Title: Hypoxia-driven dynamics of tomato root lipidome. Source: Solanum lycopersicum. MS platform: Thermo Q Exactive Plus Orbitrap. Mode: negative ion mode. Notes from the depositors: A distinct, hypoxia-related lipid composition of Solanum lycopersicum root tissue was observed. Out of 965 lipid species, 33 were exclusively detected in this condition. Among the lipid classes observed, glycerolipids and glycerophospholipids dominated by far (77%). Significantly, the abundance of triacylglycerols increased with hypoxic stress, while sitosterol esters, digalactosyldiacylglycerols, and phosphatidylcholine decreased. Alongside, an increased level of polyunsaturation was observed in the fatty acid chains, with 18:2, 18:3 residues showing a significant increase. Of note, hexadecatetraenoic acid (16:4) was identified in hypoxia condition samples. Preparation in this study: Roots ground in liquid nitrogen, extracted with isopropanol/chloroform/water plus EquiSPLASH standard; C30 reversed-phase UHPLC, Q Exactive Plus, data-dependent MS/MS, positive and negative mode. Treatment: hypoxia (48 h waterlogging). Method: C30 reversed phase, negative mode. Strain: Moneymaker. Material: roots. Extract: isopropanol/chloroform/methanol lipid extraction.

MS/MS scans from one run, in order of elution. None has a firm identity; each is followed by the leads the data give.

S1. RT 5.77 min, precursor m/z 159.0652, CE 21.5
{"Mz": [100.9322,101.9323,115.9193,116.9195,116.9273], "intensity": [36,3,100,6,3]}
Reads as inorganic or metal-containing ion. (p = 0.80) The spectrum may be mixed.

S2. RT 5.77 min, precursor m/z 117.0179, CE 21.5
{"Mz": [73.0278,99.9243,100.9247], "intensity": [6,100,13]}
Reads as inorganic or metal-containing ion. (p = 0.80) The spectrum may be mixed.

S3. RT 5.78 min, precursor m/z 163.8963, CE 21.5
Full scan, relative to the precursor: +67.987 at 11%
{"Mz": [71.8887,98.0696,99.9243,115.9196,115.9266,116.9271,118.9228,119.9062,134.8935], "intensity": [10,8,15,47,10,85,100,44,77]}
Reads as inorganic or metal-containing ion. (p = 0.80)

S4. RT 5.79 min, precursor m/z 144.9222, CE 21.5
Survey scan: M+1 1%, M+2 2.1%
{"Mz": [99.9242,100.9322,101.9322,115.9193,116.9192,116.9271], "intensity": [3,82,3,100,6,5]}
Reads as inorganic or metal-containing ion. (p = 0.80)

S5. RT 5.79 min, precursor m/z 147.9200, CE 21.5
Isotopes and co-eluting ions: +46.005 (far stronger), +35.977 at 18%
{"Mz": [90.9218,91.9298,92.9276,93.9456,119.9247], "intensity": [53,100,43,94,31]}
Reads as inorganic or metal-containing ion. (p = 0.80)

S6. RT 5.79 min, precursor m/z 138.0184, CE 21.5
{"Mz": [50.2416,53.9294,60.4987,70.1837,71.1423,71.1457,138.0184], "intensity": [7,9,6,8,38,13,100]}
Reads as inorganic or metal-containing ion. A better scan would help confirm this. (p = 0.78)

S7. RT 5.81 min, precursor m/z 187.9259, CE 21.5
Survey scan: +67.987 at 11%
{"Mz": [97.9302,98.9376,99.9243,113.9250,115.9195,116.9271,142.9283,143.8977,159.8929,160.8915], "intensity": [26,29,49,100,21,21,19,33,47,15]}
Reads as inorganic or metal-containing ion. (p = 0.80)

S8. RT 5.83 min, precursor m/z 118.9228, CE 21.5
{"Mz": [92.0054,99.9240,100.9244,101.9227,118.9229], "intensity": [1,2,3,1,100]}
Reads as inorganic or metal-containing ion. (p = 0.80)

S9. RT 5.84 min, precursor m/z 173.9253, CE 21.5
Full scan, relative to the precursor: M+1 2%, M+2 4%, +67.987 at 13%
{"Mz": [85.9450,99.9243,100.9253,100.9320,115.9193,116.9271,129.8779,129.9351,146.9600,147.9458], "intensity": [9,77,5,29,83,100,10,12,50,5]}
Reads as inorganic or metal-containing ion. (p = 0.80)

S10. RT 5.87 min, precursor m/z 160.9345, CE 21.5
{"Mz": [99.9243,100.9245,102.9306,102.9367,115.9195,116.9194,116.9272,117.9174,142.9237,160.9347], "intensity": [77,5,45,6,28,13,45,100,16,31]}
Reads as inorganic or metal-containing ion. (p = 0.80) The spectrum may be mixed.

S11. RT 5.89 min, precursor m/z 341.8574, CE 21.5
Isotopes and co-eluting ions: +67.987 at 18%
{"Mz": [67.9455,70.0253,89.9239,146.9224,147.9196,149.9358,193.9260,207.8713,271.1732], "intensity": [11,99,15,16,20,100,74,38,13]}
Reads as inorganic or metal-containing ion. (p = 0.80)

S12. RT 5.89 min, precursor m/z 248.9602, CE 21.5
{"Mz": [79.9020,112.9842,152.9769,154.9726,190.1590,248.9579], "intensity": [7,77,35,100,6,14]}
Reads as inorganic or metal-containing ion. (p = 0.80)

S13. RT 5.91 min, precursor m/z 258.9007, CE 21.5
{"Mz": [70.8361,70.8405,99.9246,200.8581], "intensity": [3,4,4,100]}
Reads as inorganic or metal-containing ion. A better scan would help confirm this. (p = 0.78)

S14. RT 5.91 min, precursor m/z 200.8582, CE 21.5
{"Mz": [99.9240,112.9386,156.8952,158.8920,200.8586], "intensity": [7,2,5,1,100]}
Reads as inorganic or metal-containing ion. (p = 0.80)

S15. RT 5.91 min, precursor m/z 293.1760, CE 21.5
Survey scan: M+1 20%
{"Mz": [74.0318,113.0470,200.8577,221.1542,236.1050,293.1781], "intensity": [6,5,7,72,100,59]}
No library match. Formula candidates: C17H25O4- 0.89.

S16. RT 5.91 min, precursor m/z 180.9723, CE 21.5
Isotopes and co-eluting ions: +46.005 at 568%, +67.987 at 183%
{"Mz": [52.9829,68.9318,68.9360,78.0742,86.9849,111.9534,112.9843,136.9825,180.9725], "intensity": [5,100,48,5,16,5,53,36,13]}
Reads as inorganic or metal-containing ion. (p = 0.80)

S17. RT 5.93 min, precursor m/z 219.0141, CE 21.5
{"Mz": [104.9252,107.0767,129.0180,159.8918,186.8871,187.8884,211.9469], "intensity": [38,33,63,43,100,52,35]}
Reads as inorganic or metal-containing ion. (p = 0.80)

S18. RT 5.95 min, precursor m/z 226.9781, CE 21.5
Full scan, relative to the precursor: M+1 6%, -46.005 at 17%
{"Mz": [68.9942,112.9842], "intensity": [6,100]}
Reads as inorganic or metal-containing ion. A better scan would help confirm this. (p = 0.78)

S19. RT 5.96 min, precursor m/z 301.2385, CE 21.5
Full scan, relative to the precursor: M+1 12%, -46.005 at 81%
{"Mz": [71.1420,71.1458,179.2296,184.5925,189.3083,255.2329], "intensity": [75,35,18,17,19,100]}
The ion is C17H33O4-. A better scan would help confirm this. Much of the strong signal is not assigned to this ion.

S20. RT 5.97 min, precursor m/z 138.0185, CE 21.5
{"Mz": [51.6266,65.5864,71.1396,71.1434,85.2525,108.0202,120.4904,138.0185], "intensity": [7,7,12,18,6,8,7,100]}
Reads as inorganic or metal-containing ion. A better scan would help confirm this. (p = 0.78)

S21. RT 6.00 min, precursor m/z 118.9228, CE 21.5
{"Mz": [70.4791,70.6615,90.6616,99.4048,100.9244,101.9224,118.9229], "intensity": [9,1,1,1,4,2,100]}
Reads as inorganic or metal-containing ion. A better scan would help confirm this. (p = 0.78)

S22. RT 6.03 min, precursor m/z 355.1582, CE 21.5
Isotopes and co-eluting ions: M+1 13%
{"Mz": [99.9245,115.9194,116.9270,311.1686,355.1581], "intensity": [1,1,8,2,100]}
Likely iron adduct ion: FeC17H31O4-. (p = 0.54)

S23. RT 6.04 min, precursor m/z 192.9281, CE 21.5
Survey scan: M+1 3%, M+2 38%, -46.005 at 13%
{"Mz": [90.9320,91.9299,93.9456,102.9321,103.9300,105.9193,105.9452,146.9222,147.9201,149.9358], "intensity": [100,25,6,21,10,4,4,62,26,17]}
Reads as inorganic or metal-containing ion. (p = 0.80)

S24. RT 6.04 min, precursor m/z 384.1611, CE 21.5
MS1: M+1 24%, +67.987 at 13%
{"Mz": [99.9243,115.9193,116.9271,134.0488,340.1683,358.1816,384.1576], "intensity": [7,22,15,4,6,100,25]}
Likely iron adduct ion: FeC18H32O5-. (p = 0.64)

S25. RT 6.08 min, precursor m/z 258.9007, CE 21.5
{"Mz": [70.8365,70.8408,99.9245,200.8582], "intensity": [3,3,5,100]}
Reads as inorganic or metal-containing ion. A better scan would help confirm this. (p = 0.78)

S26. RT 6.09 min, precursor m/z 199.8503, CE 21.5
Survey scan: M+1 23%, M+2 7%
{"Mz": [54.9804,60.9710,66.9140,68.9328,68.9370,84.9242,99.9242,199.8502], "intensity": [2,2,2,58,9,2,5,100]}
Reads as inorganic or metal-containing ion. (p = 0.80)

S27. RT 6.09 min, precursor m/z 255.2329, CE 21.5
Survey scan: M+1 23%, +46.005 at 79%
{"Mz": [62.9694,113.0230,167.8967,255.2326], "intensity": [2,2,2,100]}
Ion formula probably C16H31O2-.

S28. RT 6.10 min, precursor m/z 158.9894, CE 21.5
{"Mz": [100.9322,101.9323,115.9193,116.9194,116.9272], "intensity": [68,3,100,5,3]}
Reads as inorganic or metal-containing ion. (p = 0.80) The spectrum may be mixed.

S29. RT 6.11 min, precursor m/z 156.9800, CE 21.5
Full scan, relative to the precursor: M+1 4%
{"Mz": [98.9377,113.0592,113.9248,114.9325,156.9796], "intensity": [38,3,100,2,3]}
Reads as inorganic or metal-containing ion. (p = 0.80)

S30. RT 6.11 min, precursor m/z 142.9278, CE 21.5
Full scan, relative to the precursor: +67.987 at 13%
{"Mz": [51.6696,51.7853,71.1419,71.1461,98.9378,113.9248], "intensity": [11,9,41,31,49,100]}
Reads as inorganic or metal-containing ion. A better scan would help confirm this. (p = 0.78)

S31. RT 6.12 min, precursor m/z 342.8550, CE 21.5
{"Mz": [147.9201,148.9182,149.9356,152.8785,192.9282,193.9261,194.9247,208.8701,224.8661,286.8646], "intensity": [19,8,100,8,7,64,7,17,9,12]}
Reads as inorganic or metal-containing ion. (p = 0.80)

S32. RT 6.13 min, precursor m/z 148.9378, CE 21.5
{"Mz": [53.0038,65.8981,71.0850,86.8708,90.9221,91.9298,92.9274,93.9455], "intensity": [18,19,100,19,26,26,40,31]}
Reads as inorganic or metal-containing ion. (p = 0.80) The spectrum may be mixed.

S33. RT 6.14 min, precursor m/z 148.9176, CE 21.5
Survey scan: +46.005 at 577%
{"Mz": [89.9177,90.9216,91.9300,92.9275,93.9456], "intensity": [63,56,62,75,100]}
Reads as inorganic or metal-containing ion. (p = 0.80)

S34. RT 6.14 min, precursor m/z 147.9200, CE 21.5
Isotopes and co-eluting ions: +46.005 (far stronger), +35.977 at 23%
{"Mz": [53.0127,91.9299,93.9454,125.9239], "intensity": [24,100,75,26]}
Reads as inorganic or metal-containing ion. (p = 0.65)
